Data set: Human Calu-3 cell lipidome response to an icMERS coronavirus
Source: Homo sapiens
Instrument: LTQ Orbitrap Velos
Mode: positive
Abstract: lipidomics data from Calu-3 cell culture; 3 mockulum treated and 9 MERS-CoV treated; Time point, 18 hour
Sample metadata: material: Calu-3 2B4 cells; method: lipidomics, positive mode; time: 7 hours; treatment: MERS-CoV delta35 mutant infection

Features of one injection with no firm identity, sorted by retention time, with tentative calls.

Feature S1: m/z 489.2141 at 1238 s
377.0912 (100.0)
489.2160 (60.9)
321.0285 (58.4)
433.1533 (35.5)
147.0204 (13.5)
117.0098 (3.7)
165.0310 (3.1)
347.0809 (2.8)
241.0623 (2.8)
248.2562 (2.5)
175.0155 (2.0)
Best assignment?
Precursor loses C4H8 to 433.1533. Tentative formulas, best first: C23H39O7P2+ (score 0.38, explains 96%); C28H35NaO4P+ (score 0.10, explains 96%).

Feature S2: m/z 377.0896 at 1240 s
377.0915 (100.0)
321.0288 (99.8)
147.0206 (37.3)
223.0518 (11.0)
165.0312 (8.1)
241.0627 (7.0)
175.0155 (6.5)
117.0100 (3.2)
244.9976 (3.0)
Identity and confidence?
Reads as metal adduct ion.

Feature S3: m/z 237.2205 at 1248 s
237.2211 (100.0) = C16H29O+ (precursor)
195.0361 (24.8)
219.2108 (16.5) = C16H27+ (loss of H2O)
116.9679 (10.7)
135.1168 (4.1) = C10H15+
149.1325 (3.6) = C11H17+ (loss of C5H12O)
123.1168 (3.0) = C9H15+
97.1009 (3.0) = C7H13+
109.1010 (2.8) = C8H13+
95.0853 (2.7) = C7H11+
121.1012 (2.6) = C9H13+
111.0804 (2.2) = C7H11O+
137.1325 (2.2) = C10H17+
163.1482 (2.0) = C12H19+ (loss of C4H10O)
111.1166 (1.4) = C8H15+
134.9786 (1.4)
125.0961 (1.3) = C8H13O+
97.0645 (1.3) = C6H9O+
139.1118 (1.0) = C9H15O+ (loss of C7H14)
127.1117 (0.8)
107.0854 (0.8)
113.0960 (0.7)
177.1637 (0.7)
153.1276 (0.7)
93.0696 (0.6)
151.1484 (0.6)
125.1325 (0.5)
141.1274 (0.5)
167.1427 (0.5)
What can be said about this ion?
The ion is C16H29O+.

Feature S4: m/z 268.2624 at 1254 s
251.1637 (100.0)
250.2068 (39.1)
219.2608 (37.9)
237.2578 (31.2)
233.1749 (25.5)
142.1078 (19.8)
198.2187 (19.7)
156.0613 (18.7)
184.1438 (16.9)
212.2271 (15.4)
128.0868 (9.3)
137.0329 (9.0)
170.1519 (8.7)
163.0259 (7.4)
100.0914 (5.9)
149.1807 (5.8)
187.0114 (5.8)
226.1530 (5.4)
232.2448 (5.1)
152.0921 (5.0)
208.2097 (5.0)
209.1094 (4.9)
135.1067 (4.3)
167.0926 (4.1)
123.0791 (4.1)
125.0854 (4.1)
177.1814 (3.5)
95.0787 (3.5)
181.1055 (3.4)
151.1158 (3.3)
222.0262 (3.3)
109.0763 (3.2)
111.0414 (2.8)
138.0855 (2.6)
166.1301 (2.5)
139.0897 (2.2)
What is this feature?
Tentative composition C17H34NO+. Some main peaks are unassigned, so the spectrum may be mixed.

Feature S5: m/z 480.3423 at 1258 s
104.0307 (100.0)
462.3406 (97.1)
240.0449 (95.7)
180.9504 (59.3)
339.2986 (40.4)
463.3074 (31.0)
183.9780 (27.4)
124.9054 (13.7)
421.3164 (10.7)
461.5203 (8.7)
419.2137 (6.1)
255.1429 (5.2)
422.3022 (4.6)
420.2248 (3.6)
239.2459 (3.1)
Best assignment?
Tentative composition C24H51NO6P+. A better scan would help confirm this.

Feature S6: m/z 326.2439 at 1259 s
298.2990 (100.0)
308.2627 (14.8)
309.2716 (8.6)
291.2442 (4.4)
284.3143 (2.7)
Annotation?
The ion is C20H33NNaO+. Another ion of the same compound would help confirm this. Some main peaks are unassigned, so the spectrum may be mixed.

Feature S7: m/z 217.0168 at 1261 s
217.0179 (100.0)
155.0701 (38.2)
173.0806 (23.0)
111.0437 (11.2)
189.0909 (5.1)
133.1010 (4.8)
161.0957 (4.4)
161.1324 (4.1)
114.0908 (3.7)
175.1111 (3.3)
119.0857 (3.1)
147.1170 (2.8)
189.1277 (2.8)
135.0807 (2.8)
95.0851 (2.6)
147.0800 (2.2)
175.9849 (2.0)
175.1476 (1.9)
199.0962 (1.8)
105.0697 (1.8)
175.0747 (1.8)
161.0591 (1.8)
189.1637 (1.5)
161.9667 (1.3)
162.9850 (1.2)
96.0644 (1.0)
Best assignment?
Not annotated.

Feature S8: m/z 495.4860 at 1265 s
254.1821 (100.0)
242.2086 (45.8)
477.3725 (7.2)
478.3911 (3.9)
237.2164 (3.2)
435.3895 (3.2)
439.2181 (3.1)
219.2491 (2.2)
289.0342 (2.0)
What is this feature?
Tentative composition C31H63N2O2+. A better scan would help confirm this. Some main peaks are unassigned, so the spectrum may be mixed.

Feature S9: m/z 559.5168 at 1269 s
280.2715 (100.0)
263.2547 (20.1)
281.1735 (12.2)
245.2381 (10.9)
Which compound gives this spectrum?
The ion is C36H67N2O2+. A better scan would help confirm this. Some main peaks are unassigned, so the spectrum may be mixed.

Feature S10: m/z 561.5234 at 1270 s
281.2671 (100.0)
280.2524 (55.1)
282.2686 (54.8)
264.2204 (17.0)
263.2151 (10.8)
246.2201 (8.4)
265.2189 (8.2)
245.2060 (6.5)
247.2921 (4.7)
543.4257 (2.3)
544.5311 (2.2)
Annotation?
Tentative composition C36H67N2O2+. What was isolated is the M+2 isotope of that ion.

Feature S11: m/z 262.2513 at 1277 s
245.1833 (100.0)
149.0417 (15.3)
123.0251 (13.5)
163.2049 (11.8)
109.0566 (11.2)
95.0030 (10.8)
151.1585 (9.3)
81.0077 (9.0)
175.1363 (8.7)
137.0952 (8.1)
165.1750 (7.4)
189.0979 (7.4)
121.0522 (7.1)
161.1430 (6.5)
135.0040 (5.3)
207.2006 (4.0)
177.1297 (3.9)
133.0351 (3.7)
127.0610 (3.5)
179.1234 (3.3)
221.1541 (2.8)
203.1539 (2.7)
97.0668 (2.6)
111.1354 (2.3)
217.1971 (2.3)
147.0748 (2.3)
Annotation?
Tentative composition C18H32N+. A better scan would help confirm this. Some main peaks are unassigned, so the spectrum may be mixed.

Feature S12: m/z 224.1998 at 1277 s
224.2008 (100.0) = C14H26NO+ (precursor)
207.1743 (43.1) = C14H23O+ (loss of NH3)
189.1637 (42.8) = C14H21+ (loss of H2O + NH3)
109.1010 (10.4) = C8H13+
123.1167 (6.8) = C9H15+
95.0852 (6.6) = C7H11+
128.1069 (6.4) = C7H14NO+ (loss of C7H12)
165.1637 (6.2) = C12H21+ (loss of C2H5NO)
142.1226 (4.4) = C8H16NO+ (loss of C6H10)
114.0911 (4.4) = C6H12NO+
133.1011 (4.2)
147.1168 (3.3) = C11H15+ (loss of C3H11NO)
208.0320 (3.0)
125.0959 (2.4) = C8H13O+ (loss of C6H13N)
149.1324 (2.3) = C11H17+ (loss of C3H9NO)
121.1011 (2.2) = C9H13+
161.1324 (2.2) = C12H17+ (loss of C2H9NO)
97.1009 (2.1) = C7H13+
107.0852 (2.1) = C8H11+
100.0754 (2.0) = C5H10NO+
111.0802 (2.0) = C7H11O+
163.1481 (2.0) = C12H19+ (loss of C2H7NO)
119.0853 (1.9) = C9H11+
135.1167 (1.7)
154.1226 (1.5)
151.1116 (1.2)
93.0694 (1.2)
140.1069 (1.1)
137.0963 (0.9)
Annotation?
Tentatively the lipid FA 14:2 amide (C14H25NO, [M+H]+).

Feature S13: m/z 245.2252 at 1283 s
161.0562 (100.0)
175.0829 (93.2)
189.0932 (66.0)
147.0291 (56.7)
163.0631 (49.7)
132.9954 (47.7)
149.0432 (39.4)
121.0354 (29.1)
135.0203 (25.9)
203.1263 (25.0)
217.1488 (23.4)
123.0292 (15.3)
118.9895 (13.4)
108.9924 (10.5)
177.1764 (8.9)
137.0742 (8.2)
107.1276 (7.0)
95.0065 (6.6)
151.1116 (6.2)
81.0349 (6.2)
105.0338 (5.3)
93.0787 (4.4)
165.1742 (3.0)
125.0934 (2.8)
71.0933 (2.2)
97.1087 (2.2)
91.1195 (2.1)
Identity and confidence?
Tentative composition C18H29+. Another ion of the same compound would help confirm this. Some main peaks are unassigned, so the spectrum may be mixed.

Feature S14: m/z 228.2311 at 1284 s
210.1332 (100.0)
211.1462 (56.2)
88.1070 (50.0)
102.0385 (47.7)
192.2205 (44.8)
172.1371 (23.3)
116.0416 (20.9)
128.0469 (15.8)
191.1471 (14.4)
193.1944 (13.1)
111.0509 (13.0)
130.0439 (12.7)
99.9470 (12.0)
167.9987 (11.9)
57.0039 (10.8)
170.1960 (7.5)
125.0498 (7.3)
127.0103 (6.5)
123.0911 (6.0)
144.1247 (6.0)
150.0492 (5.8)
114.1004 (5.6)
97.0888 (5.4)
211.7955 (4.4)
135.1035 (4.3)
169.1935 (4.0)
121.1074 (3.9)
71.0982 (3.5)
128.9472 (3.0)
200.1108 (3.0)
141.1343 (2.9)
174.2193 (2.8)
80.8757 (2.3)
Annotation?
Tentative composition C14H30NO+. Some main peaks are unassigned, so the spectrum may be mixed.

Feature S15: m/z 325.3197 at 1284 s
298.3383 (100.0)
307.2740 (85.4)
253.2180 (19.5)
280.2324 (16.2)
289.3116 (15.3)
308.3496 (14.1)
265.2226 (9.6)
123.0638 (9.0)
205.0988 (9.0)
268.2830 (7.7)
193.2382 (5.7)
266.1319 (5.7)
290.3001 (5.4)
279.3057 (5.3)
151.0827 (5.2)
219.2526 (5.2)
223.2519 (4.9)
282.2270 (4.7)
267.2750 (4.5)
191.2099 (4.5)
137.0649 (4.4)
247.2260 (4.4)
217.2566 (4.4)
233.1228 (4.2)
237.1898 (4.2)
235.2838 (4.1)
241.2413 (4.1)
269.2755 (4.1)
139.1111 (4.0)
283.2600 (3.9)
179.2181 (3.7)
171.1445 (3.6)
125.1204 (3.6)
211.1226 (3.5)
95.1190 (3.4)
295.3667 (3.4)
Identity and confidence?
Tentative composition C20H41N2O+. A better scan would help confirm this. Some main peaks are unassigned, so the spectrum may be mixed.

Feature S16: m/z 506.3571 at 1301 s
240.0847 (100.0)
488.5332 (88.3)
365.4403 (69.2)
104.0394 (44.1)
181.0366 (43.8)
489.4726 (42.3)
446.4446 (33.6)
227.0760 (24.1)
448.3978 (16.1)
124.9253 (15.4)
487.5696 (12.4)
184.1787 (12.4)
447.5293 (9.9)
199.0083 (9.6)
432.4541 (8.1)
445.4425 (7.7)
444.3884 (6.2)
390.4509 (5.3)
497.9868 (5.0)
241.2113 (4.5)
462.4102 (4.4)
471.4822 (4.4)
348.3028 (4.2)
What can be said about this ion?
The ion is C26H53NO6P+. A better scan would help confirm this.
